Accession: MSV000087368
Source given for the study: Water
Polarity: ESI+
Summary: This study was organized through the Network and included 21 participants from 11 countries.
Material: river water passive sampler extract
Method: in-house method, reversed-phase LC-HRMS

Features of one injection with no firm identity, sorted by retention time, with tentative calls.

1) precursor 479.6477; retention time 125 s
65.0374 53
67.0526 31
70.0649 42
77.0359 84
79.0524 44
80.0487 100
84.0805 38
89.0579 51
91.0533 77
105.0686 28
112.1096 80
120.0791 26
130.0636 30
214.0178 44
Small ions: 84.0805 C5H10N+, 70.0649 C4H8N+.

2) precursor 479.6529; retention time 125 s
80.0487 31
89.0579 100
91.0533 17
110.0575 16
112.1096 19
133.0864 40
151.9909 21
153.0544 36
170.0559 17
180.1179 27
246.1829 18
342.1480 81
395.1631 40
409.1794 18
Small ions: 170.0559 C6H8N3O3+, 153.0544 C8H9O3+, 133.0864 C6H13O3+.

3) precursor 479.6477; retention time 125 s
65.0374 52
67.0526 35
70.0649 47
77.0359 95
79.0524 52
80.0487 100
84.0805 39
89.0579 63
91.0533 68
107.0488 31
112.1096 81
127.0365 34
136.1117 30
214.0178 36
Small ions: 107.0488 C7H7O+, 84.0805 C5H10N+, 70.0649 C4H8N+.
